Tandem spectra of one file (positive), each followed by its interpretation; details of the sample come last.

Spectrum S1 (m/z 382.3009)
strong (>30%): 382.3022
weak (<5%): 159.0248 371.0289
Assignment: Composition C21H42NaO4+; not identified further. The selected precursor is its M+1 isotope peak. Eluted at 11.2 min. Energy setting: 35.

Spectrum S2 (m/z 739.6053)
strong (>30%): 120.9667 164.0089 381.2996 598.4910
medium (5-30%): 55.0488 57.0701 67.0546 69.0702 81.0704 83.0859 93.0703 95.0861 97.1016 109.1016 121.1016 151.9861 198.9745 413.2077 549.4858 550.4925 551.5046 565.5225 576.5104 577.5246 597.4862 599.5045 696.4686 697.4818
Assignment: Composition C42H84NaO8+; not identified further. Another ion of the same compound would help confirm this. (p = 0.93) The spectrum may be mixed. Eluted at 11.2 min. Energy setting: 35.
Peak assignments: 57.0701 = C4H9+; 67.0546 = C5H7+; 69.0702 = C5H9+; 81.0704 = C6H9+; 83.0859 = C6H11+; 93.0703 = C7H9+; 95.0861 = C7H11+; 97.1016 = C7H13+; 109.1016 = C8H13+; 121.1016 = C9H13+; 381.2996 = C21H42NaO4+; 565.5225 = C36H69O4+

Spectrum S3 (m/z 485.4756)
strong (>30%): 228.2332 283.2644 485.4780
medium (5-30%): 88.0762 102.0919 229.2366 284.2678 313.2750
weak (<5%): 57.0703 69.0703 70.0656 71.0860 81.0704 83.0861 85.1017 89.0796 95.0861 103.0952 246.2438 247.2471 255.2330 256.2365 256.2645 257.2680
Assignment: Composition C30H62NO3+; not identified further. The selected precursor is its M+1 isotope peak. (p = 0.90). Eluted at 11.2 min. Energy setting: 35.

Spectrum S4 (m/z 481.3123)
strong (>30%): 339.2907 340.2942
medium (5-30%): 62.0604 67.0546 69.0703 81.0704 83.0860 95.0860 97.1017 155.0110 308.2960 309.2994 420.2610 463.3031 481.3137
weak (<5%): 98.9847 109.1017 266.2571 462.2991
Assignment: Composition C23H47NO7P+; not identified further. The selected precursor is its M+1 isotope peak. Eluted at 11.2 min. Energy setting: 35.

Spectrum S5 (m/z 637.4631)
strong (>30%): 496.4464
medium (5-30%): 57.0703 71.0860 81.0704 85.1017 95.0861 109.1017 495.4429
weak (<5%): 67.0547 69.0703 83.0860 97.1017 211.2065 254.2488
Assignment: Composition C33H67NO8P+; not identified further. The selected precursor is its M+1 isotope peak. Eluted at 11.2 min. Energy setting: 35.

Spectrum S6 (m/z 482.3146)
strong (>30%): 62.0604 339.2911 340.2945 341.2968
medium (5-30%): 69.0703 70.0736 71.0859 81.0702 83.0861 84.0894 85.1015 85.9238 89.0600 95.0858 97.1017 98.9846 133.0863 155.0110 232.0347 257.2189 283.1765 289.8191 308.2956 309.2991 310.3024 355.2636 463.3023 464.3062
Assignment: Neutral losses: H2O to 464.3062, C2H8NO4P to 341.2968. By mass alone: 133.0863 C6H13O3+, 97.1017 C7H13+, 95.0858 C7H11+, 89.0600 C4H9O2+, 85.1015 C6H13+, 83.0861 C6H11+, 81.0702 C6H9+, 71.0859 C5H11+, 69.0703 C5H9+, 62.0604 C2H8NO+. No formula scored well. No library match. Eluted at 11.3 min. Energy setting: 35.

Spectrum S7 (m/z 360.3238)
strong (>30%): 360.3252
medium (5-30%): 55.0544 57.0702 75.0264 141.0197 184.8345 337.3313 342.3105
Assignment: Composition C22H43NNaO+; not identified further. Another ion of the same compound would help confirm this. Eluted at 11.3 min. Energy setting: 35.

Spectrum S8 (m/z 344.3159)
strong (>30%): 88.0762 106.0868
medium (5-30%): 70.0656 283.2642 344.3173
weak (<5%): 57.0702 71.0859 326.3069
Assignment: [M+H]+ of C20H41NO3; probably N,N-bis(2-hydroxyethyl)hexadecanamide, CCCCCCCCCCCCCCCC(=O)N(CCO)CCO or a near isomer. Likely class: Fatty Acyls. (p = 0.77). Eluted at 11.3 min. Energy setting: 35.
Candidates for C20H41NO3 [M+H]+, with the chance of each: N,N-bis(2-hydroxyethyl)hexadecanamide, CCCCCCCCCCCCCCCC(=O)N(CCO)CCO, p=77%; something else, p=23%
Peak assignments: 70.0656 = C4H8N+; 88.0762 = C4H10NO+; 106.0868 = C4H12NO2+; 283.2642 = C18H35O2+; 326.3069 = C20H40NO2+; 344.3173 = precursor

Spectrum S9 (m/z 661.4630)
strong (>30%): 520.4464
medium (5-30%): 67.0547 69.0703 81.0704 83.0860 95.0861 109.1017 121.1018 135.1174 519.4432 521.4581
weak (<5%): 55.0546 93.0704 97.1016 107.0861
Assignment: Composition C35H67NO8P+; not identified further. The selected precursor is its M+1 isotope peak. Eluted at 11.3 min. Energy setting: 35.

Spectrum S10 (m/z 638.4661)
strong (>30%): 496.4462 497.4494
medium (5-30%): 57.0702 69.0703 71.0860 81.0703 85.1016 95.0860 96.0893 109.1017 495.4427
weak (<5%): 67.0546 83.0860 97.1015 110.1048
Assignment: Best ion formula, uncertain: C33H67NO8P+. The selected precursor is its M+2 isotope peak. (p = 0.74). Eluted at 11.3 min. Energy setting: 35.

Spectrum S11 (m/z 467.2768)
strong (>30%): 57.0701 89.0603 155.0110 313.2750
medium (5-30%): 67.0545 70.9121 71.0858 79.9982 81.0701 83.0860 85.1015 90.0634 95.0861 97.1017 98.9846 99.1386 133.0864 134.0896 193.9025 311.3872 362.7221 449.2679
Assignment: Probably LPG 16:0, C22H45O9P, as [M+H-H2O]+. (p = 0.76). Eluted at 11.3 min. Energy setting: 35.
Peak assignments: 57.0701 = C4H9+; 67.0545 = C5H7+; 71.0858 = C5H11+; 81.0701 = C6H9+; 83.0860 = C6H11+; 85.1015 = C6H13+; 89.0603 = C4H9O2+; 95.0861 = C7H11+; 97.1017 = C7H13+; 98.9846 = H4O4P+; 133.0864 = C6H13O3+; 155.0110 = C3H8O5P+; 313.2750 = C19H37O3+; 449.2679 = C22H42O7P+

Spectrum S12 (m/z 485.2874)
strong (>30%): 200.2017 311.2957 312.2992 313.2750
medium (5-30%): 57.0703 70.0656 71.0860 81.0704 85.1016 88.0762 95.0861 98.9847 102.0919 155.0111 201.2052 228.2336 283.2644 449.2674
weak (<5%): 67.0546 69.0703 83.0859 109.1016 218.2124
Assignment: Probably LPG 16:0, C22H45O9P, as [M+H]+. (p = 0.84) The spectrum may be mixed. Eluted at 11.3 min. Energy setting: 35.
Peak assignments: 57.0703 = C4H9+; 71.0860 = C5H11+; 81.0704 = C6H9+; 83.0859 = C6H11+; 85.1016 = C6H13+; 95.0861 = C7H11+; 98.9847 = H4O4P+; 155.0111 = C3H8O5P+; 283.2644 = C18H35O2+; 311.2957 = C20H39O2+; 313.2750 = C19H37O3+; 449.2674 = C22H42O7P+

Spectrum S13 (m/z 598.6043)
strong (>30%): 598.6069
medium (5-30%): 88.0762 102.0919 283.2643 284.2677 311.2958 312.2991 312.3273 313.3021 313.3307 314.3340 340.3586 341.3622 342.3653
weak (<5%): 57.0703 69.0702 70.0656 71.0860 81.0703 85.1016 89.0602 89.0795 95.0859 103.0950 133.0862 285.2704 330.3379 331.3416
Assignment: Best ion formula, uncertain: C38H78NO3+. The selected precursor is its M+2 isotope peak. Eluted at 11.3 min. Energy setting: 35.

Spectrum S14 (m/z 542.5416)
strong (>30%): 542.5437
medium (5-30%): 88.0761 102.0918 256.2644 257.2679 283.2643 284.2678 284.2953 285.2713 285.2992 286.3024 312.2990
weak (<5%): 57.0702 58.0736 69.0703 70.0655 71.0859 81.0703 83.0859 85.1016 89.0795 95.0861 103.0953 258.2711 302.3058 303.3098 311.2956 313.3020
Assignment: Best ion formula, uncertain: C34H70NO3+. The selected precursor is its M+2 isotope peak. Eluted at 11.3 min. Energy setting: 35.

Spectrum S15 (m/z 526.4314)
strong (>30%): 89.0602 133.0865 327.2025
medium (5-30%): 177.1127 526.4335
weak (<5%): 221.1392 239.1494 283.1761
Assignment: Likely formula C27H56O8 ([M+NH4]+, ion C27H60NO8+). (p = 0.89). Eluted at 11.3 min. Energy setting: 35.
Peak assignments: 239.1494 = C10H23O6+; 283.1761 = C12H27O7+; 327.2025 = C14H31O8+; 526.4335 = precursor

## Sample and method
Species: Vibrio cholerae
Acquired on: Thermo Fusion Orbitrap
Method: rp pos
Material: bacterial cells
Strain: N16961 background
Data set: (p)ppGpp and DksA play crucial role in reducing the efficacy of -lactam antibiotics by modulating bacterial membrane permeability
